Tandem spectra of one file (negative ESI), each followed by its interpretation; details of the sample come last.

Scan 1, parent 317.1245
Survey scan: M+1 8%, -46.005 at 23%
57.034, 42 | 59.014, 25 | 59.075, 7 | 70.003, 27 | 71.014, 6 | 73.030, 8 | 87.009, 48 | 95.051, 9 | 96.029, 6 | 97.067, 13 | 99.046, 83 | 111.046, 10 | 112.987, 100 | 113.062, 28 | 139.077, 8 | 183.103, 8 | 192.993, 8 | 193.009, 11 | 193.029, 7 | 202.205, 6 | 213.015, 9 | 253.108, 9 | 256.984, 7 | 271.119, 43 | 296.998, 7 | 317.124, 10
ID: Best ion formula, uncertain: C14H21O8-. This ion alone may not settle the call. (p = 0.61). RT 1388 s. Collision energy 30.
Assigned peaks: 57.034 = C3H5O-; 59.014 = C2H3O2-; 71.014 = C3H3O2-; 73.030 = C3H5O2-; 87.009 = C3H3O3-; 95.051 = C6H7O-; 97.067 = C6H9O-; 99.046 = C5H7O2-; 111.046 = C6H7O2-; 113.062 = C6H9O2-; 139.077 = C8H11O2-; 183.103 = C10H15O3-; 253.108 = C13H17O5- (loss of CH2O2 + H2O); 271.119 = C13H19O6- (loss of CH2O2); 317.124 = C14H21O8- precursor

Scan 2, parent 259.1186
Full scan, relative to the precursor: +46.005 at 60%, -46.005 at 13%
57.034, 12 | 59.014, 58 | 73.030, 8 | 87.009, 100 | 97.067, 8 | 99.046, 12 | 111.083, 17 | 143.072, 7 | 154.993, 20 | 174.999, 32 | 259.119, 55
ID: Best ion formula, uncertain: C12H19O6-. (p = 0.82). RT 1388 s. Collision energy 30.
Assigned peaks: 57.034 = C3H5O-; 59.014 = C2H3O2-; 73.030 = C3H5O2-; 87.009 = C3H3O3-; 97.067 = C6H9O-; 99.046 = C5H7O2-; 111.083 = C7H11O-; 143.072 = C7H11O3-; 259.119 = C12H19O6- precursor

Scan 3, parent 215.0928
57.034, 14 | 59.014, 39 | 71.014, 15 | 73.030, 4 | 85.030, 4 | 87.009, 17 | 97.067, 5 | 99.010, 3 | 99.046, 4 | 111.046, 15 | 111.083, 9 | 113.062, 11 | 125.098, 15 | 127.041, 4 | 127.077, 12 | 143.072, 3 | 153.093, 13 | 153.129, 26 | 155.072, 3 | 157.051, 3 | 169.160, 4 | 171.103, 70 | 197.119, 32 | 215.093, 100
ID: Best ion formula, uncertain: C10H15O5-. (p = 0.84) The spectrum may be mixed. RT 1391 s. Collision energy 30.
Assigned peaks: 57.034 = C3H5O-; 59.014 = C2H3O2-; 71.014 = C3H3O2-; 73.030 = C3H5O2-; 85.030 = C4H5O2-; 87.009 = C3H3O3-; 97.067 = C6H9O-; 99.046 = C5H7O2-; 111.046 = C6H7O2-; 111.083 = C7H11O-; 113.062 = C6H9O2-; 125.098 = C8H13O- (loss of C2H2O4); 127.041 = C6H7O3- (loss of C4H8O2); 127.077 = C7H11O2- (loss of C3H4O3); 143.072 = C7H11O3- (loss of C3H4O2); 153.093 = C9H13O2- (loss of CH2O3); 155.072 = C8H11O3- (loss of C2H4O2); 157.051 = C7H9O4- (loss of C3H6O); 171.103 = C9H15O3- (loss of CO2); 215.093 = C10H15O5- precursor

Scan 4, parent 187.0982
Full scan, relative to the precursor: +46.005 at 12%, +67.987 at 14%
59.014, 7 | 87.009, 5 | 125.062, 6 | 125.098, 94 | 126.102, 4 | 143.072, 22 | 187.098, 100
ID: Best ion formula, uncertain: C9H15O4-. This spectrum alone may not be enough to confirm it. (p = 0.71). RT 1394 s. Collision energy 30.
Assigned peaks: 59.014 = C2H3O2-; 87.009 = C3H3O3-; 125.062 = C7H9O2- (loss of C2H6O2); 125.098 = C8H13O- (loss of CH2O3); 143.072 = C7H11O3- (loss of C2H4O); 187.098 = C9H15O4- precursor

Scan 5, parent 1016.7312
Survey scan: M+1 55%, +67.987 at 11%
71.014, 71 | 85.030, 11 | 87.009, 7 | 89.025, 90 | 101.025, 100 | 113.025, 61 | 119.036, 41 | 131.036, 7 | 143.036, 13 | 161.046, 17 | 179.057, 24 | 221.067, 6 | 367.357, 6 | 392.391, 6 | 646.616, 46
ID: By mass alone: 89.025 C3H5O3-, 87.009 C3H3O3-, 85.030 C4H5O2-, 71.014 C3H3O2-. RT 1435 s. Collision energy 30.

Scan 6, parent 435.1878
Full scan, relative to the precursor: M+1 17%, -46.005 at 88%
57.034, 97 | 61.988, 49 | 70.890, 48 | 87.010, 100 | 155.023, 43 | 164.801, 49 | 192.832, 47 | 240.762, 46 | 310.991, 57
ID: Best ion formula, uncertain: C19H31O11-. This ion alone may not settle the call. Some main peaks are unassigned, so the spectrum may be mixed. RT 1435 s. Collision energy 30.

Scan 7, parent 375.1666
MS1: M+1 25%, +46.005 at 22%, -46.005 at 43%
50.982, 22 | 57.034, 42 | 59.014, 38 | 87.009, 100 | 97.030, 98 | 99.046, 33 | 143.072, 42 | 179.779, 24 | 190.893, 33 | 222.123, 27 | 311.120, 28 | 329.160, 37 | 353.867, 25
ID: Best ion formula, uncertain: C17H27O9-. (p = 0.65). RT 1439 s. Collision energy 30.
Assigned peaks: 57.034 = C3H5O-; 59.014 = C2H3O2-; 87.009 = C3H3O3-; 97.030 = C5H5O2-; 99.046 = C5H7O2-; 143.072 = C7H11O3-; 329.160 = C16H25O7- (loss of CH2O2)

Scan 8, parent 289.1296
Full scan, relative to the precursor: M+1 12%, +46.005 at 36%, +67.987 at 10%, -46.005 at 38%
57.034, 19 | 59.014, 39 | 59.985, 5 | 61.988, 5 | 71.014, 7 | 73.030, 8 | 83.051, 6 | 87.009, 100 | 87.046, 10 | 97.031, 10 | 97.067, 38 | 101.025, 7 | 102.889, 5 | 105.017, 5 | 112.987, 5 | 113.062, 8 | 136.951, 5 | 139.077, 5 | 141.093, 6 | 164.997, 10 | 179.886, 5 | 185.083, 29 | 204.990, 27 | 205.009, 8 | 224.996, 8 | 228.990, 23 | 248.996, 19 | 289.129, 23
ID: Best ion formula, uncertain: C13H21O7-. A better scan would help confirm this. (p = 0.71). RT 1480 s. Collision energy 30.
Assigned peaks: 57.034 = C3H5O-; 59.014 = C2H3O2-; 71.014 = C3H3O2-; 73.030 = C3H5O2-; 83.051 = C5H7O-; 87.009 = C3H3O3-; 87.046 = C4H7O2-; 97.031 = C5H5O2-; 97.067 = C6H9O-; 101.025 = C4H5O3-; 113.062 = C6H9O2-; 139.077 = C8H11O2-; 141.093 = C8H13O2-; 185.083 = C9H13O4-; 289.129 = C13H21O7- precursor

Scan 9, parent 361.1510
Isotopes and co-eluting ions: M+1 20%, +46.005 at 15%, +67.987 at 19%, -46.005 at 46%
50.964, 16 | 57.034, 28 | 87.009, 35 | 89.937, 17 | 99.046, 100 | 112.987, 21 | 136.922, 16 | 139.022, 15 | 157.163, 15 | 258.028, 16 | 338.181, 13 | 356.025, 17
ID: By mass alone: 87.009 C3H3O3-, 57.034 C3H5O-. RT 1480 s. Collision energy 30.

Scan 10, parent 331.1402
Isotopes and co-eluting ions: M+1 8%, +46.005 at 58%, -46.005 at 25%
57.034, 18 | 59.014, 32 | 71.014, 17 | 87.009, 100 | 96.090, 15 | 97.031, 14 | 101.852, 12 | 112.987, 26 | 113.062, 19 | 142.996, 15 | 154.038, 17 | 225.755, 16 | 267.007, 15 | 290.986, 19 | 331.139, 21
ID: Best ion formula, uncertain: C15H23O8-. (p = 0.75). RT 1484 s. Collision energy 30.
Assigned peaks: 57.034 = C3H5O-; 59.014 = C2H3O2-; 71.014 = C3H3O2-; 87.009 = C3H3O3-; 331.139 = C15H23O8- precursor

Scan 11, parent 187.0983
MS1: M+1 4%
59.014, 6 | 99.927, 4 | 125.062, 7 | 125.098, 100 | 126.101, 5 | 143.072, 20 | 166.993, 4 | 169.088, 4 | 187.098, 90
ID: Best ion formula, uncertain: C9H15O4-. This spectrum alone may not be enough to confirm it. (p = 0.69). RT 1529 s. Collision energy 30.
Assigned peaks: 59.014 = C2H3O2-; 125.062 = C7H9O2- (loss of C2H6O2); 125.098 = C8H13O- (loss of CH2O3); 143.072 = C7H11O3- (loss of C2H4O); 169.088 = C9H13O3- (loss of H2O); 187.098 = C9H15O4- precursor

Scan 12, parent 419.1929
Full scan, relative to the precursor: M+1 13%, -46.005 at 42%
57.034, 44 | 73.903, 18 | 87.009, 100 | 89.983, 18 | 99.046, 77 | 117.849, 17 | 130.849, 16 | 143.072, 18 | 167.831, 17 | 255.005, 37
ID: Best ion formula, uncertain: C19H31O10-. A better scan would help confirm this. (p = 0.73). RT 1529 s. Collision energy 30.
Assigned peaks: 57.034 = C3H5O-; 87.009 = C3H3O3-; 99.046 = C5H7O2-; 143.072 = C7H11O3-

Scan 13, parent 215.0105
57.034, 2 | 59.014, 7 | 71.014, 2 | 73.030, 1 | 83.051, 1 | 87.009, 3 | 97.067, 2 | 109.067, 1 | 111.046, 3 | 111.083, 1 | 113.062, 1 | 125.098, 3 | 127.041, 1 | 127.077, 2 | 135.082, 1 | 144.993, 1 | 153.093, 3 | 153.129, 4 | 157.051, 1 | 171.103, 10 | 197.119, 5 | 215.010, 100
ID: By mass alone: 87.009 C3H3O3-, 83.051 C5H7O-, 73.030 C3H5O2-, 71.014 C3H3O2-, 59.014 C2H3O2-, 57.034 C3H5O-. The spectrum may be mixed. RT 1565 s. Collision energy 30.

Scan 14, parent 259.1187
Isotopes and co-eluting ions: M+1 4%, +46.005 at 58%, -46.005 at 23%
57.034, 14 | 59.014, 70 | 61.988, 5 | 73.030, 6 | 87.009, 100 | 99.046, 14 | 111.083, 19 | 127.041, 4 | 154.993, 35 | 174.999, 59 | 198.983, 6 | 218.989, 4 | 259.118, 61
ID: Best ion formula, uncertain: C12H19O6-. (p = 0.82). RT 1569 s. Collision energy 30.
Assigned peaks: 57.034 = C3H5O-; 59.014 = C2H3O2-; 73.030 = C3H5O2-; 87.009 = C3H3O3-; 99.046 = C5H7O2-; 111.083 = C7H11O-; 127.041 = C6H7O3-; 259.118 = C12H19O6- precursor

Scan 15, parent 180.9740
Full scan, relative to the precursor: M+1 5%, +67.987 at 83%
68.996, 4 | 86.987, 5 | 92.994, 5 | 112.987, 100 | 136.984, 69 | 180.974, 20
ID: Reads as inorganic or metal-containing ion. (p = 0.80). RT 1572 s. Collision energy 30.

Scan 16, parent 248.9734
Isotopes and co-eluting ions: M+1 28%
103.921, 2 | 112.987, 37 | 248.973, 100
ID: Reads as inorganic or metal-containing ion. (p = 0.65). RT 1575 s. Collision energy 30.

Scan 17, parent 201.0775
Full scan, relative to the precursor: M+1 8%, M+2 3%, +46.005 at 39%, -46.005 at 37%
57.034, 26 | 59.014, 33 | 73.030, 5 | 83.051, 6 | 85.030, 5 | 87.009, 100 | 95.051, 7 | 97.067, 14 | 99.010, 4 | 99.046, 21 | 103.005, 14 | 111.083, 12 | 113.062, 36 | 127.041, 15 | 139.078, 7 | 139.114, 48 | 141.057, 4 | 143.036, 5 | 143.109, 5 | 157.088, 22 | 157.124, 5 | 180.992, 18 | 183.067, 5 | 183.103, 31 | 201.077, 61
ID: Best ion formula, uncertain: C9H13O5-. (p = 0.85). RT 1615 s. Collision energy 30.
Assigned peaks: 57.034 = C3H5O-; 59.014 = C2H3O2-; 73.030 = C3H5O2-; 83.051 = C5H7O-; 85.030 = C4H5O2-; 87.009 = C3H3O3-; 95.051 = C6H7O-; 97.067 = C6H9O-; 99.046 = C5H7O2-; 103.005 = C3H3O4- (loss of C6H10O); 111.083 = C7H11O- (loss of C2H2O4); 113.062 = C6H9O2- (loss of C3H4O3); 127.041 = C6H7O3- (loss of C3H6O2); 141.057 = C7H9O3- (loss of C2H4O2); 143.036 = C6H7O4- (loss of C3H6O); 157.088 = C8H13O3- (loss of CO2); 183.067 = C9H11O4- (loss of H2O); 201.077 = C9H13O5- precursor

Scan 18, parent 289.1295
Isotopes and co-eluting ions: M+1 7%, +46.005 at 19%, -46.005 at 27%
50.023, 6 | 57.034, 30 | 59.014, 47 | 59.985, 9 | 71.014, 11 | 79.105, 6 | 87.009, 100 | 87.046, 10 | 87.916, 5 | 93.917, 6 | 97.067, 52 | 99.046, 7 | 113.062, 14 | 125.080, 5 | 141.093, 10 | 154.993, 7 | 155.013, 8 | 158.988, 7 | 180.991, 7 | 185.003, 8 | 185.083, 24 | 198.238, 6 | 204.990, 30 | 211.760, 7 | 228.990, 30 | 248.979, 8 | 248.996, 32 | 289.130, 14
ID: Best ion formula, uncertain: C13H21O7-. (p = 0.72). RT 1616 s. Collision energy 30.
Assigned peaks: 57.034 = C3H5O-; 59.014 = C2H3O2-; 71.014 = C3H3O2-; 87.009 = C3H3O3-; 87.046 = C4H7O2-; 97.067 = C6H9O-; 99.046 = C5H7O2-; 113.062 = C6H9O2-; 185.083 = C9H13O4-; 289.130 = C13H21O7- precursor

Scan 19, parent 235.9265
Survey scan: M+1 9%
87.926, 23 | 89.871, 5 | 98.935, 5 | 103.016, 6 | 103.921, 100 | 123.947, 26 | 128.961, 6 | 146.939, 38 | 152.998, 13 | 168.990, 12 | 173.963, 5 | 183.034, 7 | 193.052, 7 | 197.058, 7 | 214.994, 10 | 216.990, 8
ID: Reads as inorganic or metal-containing ion. (p = 0.80). RT 1616 s. Collision energy 30.

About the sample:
Organism: Homo sapiens
Instrument: Thermo Q Exactive Orbitrap
Preparation in this study: Cells scraped, lipids extracted with methanol/MTBE/water, upper phase dried; reversed-phase C18 LC on Thermo Q Exactive Orbitrap with positive/negative polarity switching.
Material: pancreatic cancer cells
Extract: methanol/MTBE/water lipid extraction (upper MTBE phase)
Strain: MiaPaCa-2
Sample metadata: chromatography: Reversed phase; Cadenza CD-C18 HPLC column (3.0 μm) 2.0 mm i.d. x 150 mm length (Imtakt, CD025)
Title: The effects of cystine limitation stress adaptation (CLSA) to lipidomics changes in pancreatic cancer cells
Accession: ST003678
